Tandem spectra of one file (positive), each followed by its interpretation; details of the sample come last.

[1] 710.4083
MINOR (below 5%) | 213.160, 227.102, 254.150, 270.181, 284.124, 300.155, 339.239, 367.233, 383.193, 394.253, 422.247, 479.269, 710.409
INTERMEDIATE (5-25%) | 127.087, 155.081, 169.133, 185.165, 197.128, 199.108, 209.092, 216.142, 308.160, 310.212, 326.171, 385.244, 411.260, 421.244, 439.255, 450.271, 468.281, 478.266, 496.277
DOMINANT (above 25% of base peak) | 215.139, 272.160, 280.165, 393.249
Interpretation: [M+H]+ of C33H55N7O10; a weak lead is CC(C)CC(NC(=O)C(NC(=O)C1CCCN1C(=O)C(N)CCC(=O)O)C(C)C)C(=O)NCC(=O)N1CCCC1C(=O)NC(C(=O)O)C(C)C or something close to it. Estimated probability 0.66. Retention 3.0 min.
Chance of each structure for C33H55N7O10 [M+H]+: CC(C)CC(NC(=O)C(NC(=O)C1CCCN1C(=O)C(N)CCC(=O)O)C(C)C)C(=O)NCC(=O)N1CCCC1C(=O)NC(C(=O)O)C(C)C: 66%; other: 34%

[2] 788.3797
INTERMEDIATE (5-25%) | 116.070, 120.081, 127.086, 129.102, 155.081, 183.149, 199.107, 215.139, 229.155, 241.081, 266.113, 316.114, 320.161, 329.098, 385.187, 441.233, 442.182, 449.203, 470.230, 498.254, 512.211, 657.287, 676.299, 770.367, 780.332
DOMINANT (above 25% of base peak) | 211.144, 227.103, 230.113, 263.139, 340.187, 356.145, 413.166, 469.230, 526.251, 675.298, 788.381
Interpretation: Ion C37H54N7O12+, likely [M+H]+ of C37H53N7O12; structure open. Estimated probability 0.78. Retention 3.1 min.
Chance of each structure for C37H53N7O12 [M+H]+: CCC(C)C(N)C(=O)N1CCCC1C(=O)NC(CCC(=O)O)C(=O)NC(CCC(=O)O)C(=O)NCC(=O)N1CCCC1C(=O)NC(Cc1ccccc1)C(=O)O (in silico): 13%; other: 87%

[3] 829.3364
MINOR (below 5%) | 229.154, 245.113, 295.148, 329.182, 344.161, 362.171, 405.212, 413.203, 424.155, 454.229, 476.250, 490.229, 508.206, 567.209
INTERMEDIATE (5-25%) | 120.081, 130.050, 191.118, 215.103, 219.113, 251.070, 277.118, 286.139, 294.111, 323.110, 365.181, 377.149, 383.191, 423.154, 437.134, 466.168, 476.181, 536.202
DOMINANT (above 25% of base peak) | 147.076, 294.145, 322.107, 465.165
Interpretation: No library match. No confident formula. By mass alone: 147.076 C5H11N2O3+, 130.050 C5H8NO3+, 120.081 C8H10N+. Retention 3.1 min.

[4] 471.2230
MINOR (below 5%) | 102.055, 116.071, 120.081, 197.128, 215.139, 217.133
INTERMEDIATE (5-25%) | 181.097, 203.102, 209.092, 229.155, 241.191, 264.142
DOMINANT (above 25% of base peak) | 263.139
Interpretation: Best ion formula, uncertain: C24H31N4O6+. Estimated probability 0.86. Retention 3.1 min.

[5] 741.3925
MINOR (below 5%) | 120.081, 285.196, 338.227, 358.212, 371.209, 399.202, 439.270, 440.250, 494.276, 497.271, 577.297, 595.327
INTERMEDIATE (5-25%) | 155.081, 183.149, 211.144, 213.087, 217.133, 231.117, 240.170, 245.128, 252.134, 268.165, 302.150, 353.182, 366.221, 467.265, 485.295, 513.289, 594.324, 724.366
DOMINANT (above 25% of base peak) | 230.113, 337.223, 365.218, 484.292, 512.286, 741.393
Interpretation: [M+H]+ of C36H52N8O9; a weak lead is CCC(C)C(NC(=O)C1CCCN1C(=O)CNC(=O)C1CCCN1C(=O)C(N)Cc1ccccc1)C(=O)N1CCCC1C(=O)NC(CC(N)=O)C(=O)O or something close to it. Estimated probability 0.55. Retention 3.1 min.
Chance of each structure for C36H52N8O9 [M+H]+: CCC(C)C(NC(=O)C1CCCN1C(=O)CNC(=O)C1CCCN1C(=O)C(N)Cc1ccccc1)C(=O)N1CCCC1C(=O)NC(CC(N)=O)C(=O)O: 55%; CC(C)CC(NC(=O)C1CCCN1C(=O)CNC(=O)C1CCCN1C(=O)C(N)Cc1ccccc1)C(=O)N1CCCC1C(=O)NC(CC(N)=O)C(=O)O (in silico): 3%; other: 42%

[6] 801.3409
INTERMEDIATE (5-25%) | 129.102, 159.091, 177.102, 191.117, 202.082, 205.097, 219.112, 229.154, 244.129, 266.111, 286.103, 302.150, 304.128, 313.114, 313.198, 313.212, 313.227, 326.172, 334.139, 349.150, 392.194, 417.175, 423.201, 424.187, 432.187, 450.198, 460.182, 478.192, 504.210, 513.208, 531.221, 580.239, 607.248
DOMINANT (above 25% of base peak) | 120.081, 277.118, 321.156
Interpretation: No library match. No confident formula. By mass alone: 159.091 C10H11N2+, 120.081 C8H10N+. Often a marker: 120.081 (phenylalanine immonium); isomers are possible. Retention 3.1 min.

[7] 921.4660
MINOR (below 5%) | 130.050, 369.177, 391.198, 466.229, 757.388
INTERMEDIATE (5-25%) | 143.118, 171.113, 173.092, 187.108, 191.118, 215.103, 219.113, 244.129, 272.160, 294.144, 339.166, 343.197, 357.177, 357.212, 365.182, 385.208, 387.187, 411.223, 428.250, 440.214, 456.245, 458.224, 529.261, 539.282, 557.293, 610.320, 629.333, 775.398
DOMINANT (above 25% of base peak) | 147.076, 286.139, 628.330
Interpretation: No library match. No confident formula. By mass alone: 173.092 C7H13N2O3+, 147.076 C5H11N2O3+. Retention 3.2 min.

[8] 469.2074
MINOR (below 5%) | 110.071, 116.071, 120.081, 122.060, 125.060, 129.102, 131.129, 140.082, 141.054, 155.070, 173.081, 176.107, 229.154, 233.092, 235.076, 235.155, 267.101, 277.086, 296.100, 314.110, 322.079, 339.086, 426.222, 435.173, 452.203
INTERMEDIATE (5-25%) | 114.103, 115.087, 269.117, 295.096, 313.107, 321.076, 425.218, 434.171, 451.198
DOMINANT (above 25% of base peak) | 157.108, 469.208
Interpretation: Ion C24H29N4O6+, likely [M+H]+ of C24H28N4O6; structure open. Estimated probability 0.86. Retention 3.2 min.

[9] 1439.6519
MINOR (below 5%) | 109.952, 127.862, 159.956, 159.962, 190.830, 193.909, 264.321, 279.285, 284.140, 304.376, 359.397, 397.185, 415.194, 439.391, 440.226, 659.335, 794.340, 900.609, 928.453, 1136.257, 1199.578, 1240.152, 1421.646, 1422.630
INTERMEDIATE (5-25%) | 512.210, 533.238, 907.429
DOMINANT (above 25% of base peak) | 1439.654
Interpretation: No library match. No confident formula. Precursor loses NH3 to 1422.630, H2O to 1421.646. Retention 3.2 min.

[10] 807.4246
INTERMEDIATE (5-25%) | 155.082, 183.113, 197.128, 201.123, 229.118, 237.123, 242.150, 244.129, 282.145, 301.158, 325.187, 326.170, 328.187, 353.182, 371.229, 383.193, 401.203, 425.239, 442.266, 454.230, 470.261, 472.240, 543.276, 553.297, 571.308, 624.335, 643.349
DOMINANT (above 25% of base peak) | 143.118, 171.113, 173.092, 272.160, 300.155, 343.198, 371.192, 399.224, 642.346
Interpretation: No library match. No confident formula. By mass alone: 173.092 C7H13N2O3+, 155.082 C7H11N2O2+. Retention 3.3 min.

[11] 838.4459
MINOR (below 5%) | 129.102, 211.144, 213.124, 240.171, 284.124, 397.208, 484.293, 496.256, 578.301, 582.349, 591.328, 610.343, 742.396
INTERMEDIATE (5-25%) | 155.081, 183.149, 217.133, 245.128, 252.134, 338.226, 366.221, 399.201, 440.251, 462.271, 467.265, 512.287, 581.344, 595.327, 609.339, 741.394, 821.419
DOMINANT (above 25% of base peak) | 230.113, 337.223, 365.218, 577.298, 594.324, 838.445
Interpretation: [M+H]+ of C41H59N9O10; a weak lead is CCC(C)C(NC(=O)C1CCCN1C(=O)CNC(=O)C1CCCN1C(=O)C(Cc1ccccc1)NC(=O)C1CCCN1)C(=O)N1CCCC1C(=O)NC(CC(N)=O)C(=O)O or something close to it. Estimated probability 0.52. Retention 3.3 min.
Chance of each structure for C41H59N9O10 [M+H]+: CCC(C)C(NC(=O)C1CCCN1C(=O)CNC(=O)C1CCCN1C(=O)C(Cc1ccccc1)NC(=O)C1CCCN1)C(=O)N1CCCC1C(=O)NC(CC(N)=O)C(=O)O: 52%; CC(C)CC(NC(=O)C1CCCN1C(=O)CNC(=O)C1CCCN1C(=O)C(Cc1ccccc1)NC(=O)C1CCCN1)C(=O)N1CCCC1C(=O)NC(CC(N)=O)C(=O)O (in silico): 5%; other: 43%

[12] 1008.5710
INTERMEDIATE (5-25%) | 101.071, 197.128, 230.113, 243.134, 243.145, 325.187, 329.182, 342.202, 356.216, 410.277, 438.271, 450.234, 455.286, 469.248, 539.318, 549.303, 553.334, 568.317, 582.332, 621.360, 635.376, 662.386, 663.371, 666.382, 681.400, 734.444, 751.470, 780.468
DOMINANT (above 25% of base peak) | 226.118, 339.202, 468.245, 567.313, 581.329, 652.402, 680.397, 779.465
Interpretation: Fragment formulas: 230.113 C9H16N3O4+, 226.118 C10H16N3O3+. [M+H]+ of C46H77N11O14; a weak lead is CCC(C)C(NC(=O)C(CCC(=O)O)NC(=O)C(CC(C)C)NC(=O)C(CCC(N)=O)NC(=O)C1CCCN1C(=O)C(N)C(C)C)C(=O)NC(C(=O)N1CCCC1C(=O)NC(CC(N)=O)C(=O)O)C(C)C or something close to it. Estimated probability 0.51. Retention 3.3 min.
Chance of each structure for C46H77N11O14 [M+H]+: CCC(C)C(NC(=O)C(CCC(=O)O)NC(=O)C(CC(C)C)NC(=O)C(CCC(N)=O)NC(=O)C1CCCN1C(=O)C(N)C(C)C)C(=O)NC(C(=O)N1CCCC1C(=O)NC(CC(N)=O)C(=O)O)C(C)C: 26%; other: 74%

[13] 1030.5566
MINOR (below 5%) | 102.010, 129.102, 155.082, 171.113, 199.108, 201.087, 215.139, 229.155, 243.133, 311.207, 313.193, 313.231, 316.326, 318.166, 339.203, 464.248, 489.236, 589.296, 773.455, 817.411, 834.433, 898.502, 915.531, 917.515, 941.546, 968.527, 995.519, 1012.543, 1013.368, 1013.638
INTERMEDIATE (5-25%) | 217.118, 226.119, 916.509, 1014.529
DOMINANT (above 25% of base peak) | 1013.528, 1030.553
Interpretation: [M+Na]+ of C46H77N11O14; a weak lead is CCC(C)C(NC(=O)C(CCC(=O)O)NC(=O)C(CC(C)C)NC(=O)C(CCC(N)=O)NC(=O)C1CCCN1C(=O)C(N)C(C)C)C(=O)NC(C(=O)N1CCCC1C(=O)NC(CC(N)=O)C(=O)O)C(C)C or something close to it. This ion alone may not settle the call. Estimated probability 0.51. Retention 3.3 min.

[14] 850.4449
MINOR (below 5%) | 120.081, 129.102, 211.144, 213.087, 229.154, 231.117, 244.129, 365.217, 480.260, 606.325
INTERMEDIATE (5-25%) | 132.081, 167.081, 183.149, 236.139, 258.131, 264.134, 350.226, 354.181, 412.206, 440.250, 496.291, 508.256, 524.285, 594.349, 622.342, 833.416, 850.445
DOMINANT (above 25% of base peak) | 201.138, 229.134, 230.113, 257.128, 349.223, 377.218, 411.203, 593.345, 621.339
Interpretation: Fragment formulas: 257.128 C15H17N2O2+, 230.113 C9H16N3O4+. Best ion formula, uncertain: C42H60N9O10+. Estimated probability 0.59. Retention 3.3 min.

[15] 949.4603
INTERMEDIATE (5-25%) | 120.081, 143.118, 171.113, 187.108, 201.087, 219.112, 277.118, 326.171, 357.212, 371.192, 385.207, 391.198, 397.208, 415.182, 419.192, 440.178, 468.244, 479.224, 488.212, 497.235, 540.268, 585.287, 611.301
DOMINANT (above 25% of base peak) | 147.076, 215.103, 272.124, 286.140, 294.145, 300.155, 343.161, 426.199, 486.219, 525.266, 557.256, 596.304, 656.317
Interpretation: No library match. No confident formula. By mass alone: 147.076 C5H11N2O3+, 120.081 C8H10N+. Often a marker: 120.081 (phenylalanine immonium); isomers are possible. Retention 3.3 min.

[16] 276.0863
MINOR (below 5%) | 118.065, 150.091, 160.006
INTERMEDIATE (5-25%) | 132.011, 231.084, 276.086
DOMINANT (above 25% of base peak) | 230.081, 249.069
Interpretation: Best ion formula, uncertain: C14H14NO5+. Estimated probability 0.77. Retention 3.3 min.

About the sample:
Species: Streptomyces sp.
MS platform: Q Exactive
Study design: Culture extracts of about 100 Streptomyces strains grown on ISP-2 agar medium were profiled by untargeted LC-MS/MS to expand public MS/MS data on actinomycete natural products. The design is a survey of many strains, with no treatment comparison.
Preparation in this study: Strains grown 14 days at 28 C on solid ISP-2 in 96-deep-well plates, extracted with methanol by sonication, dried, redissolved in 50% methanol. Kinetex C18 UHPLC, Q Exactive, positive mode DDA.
Material: culture extract
Extract: methanol
Time: 14 days
Medium: ISP-2 agar
Method: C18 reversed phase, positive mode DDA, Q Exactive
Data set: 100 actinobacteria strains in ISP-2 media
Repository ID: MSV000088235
